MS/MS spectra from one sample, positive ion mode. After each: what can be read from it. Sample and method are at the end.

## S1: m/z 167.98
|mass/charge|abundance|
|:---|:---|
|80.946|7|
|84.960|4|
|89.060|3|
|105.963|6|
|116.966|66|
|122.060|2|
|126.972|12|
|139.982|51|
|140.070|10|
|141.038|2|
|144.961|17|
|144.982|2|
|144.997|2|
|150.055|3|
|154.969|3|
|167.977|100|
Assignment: Reads as inorganic or metal-containing ion. Retention time: 1.5 min.

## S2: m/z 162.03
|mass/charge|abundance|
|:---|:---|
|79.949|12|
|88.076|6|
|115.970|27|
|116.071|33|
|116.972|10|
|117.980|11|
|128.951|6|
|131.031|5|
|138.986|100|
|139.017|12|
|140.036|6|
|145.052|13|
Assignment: Reads as inorganic or metal-containing ion. Retention time: 1.5 min.

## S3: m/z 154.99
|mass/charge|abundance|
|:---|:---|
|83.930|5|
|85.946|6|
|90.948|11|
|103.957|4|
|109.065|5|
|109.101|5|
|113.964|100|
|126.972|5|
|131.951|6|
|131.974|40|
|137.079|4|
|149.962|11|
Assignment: Reads as inorganic or metal-containing ion. Retention time: 1.5 min.

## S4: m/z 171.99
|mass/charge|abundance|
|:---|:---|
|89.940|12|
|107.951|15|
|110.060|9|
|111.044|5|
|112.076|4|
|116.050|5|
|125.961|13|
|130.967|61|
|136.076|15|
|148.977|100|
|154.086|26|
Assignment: Reads as inorganic or metal-containing ion. Retention time: 1.5 min.

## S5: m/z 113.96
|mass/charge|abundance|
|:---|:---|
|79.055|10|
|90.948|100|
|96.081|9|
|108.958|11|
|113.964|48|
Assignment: Reads as inorganic or metal-containing ion. This scan alone may not settle the call. Retention time: 1.5 min.

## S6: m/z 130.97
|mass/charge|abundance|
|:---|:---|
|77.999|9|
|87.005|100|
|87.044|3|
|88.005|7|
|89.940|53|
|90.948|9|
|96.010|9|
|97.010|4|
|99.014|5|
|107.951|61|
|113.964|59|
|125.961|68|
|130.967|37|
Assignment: Reads as inorganic or metal-containing ion. Retention time: 1.5 min.

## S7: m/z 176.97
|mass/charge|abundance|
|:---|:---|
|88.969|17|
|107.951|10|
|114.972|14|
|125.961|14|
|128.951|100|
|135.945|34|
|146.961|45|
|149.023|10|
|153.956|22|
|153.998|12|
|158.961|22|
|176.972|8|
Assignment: Reads as inorganic or metal-containing ion. Retention time: 1.5 min.

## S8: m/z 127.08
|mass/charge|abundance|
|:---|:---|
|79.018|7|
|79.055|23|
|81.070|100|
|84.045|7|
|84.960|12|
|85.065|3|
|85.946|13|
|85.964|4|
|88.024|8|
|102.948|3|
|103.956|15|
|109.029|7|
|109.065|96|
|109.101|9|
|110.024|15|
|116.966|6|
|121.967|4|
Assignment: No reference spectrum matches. Formula: undetermined. Retention time: 1.5 min.

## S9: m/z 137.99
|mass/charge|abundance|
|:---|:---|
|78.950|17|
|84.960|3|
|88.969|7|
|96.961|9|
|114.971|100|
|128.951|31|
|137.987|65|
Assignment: Reads as inorganic or metal-containing ion. Retention time: 1.5 min.

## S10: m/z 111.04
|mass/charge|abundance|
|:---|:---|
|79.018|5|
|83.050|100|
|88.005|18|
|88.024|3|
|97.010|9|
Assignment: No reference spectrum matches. Formula: undetermined. Retention time: 1.5 min.

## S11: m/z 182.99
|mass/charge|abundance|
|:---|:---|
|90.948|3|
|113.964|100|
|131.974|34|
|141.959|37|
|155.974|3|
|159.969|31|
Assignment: Reads as inorganic or metal-containing ion. Retention time: 1.5 min.

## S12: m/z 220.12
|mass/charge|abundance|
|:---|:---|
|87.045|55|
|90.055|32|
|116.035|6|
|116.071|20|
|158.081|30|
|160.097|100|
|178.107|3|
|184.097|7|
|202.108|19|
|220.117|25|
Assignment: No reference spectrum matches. Formula: undetermined. Small ions: 158.081 C7H12NO3+, 90.055 C3H8NO2+, 87.045 C4H7O2+. Retention time: 1.5 min.

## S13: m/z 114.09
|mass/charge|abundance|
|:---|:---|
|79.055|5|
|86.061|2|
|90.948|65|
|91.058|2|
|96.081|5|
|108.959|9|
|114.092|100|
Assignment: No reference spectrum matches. Formula: undetermined. Small ions: 96.081 C6H10N+. Retention time: 1.5 min.

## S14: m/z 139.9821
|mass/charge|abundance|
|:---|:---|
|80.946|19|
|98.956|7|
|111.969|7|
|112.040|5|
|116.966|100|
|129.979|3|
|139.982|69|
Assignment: Reads as inorganic or metal-containing ion. Retention time: 1.5 min.

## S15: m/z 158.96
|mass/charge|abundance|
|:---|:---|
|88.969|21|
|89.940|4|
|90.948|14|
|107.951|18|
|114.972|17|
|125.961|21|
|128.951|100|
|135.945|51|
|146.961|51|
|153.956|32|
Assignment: Reads as inorganic or metal-containing ion. Retention time: 1.5 min.

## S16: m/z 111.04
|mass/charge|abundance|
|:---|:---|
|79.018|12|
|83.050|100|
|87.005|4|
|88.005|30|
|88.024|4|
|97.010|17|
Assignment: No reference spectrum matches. Formula: undetermined. Retention time: 1.5 min.

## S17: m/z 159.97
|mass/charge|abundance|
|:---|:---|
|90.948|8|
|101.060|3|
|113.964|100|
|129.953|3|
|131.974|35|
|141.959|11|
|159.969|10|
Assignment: Reads as inorganic or metal-containing ion. Retention time: 1.5 min.

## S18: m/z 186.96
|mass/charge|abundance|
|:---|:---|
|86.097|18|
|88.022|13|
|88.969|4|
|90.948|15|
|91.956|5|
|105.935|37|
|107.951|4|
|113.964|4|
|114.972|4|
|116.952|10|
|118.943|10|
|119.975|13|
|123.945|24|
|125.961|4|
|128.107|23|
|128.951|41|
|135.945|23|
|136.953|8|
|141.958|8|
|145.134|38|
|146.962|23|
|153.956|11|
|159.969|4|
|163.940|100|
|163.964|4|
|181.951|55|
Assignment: Reads as inorganic or metal-containing ion. Retention time: 1.5 min.

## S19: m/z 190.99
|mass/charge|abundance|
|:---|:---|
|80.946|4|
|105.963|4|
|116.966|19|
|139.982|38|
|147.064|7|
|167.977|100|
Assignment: Reads as inorganic or metal-containing ion. Retention time: 1.5 min.

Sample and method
Organism or sample type: Homo sapiens
Instrument: Q Exactive
Method: Q Exactive
Material: feces
Dataset: AMG SeedGrant
Accession: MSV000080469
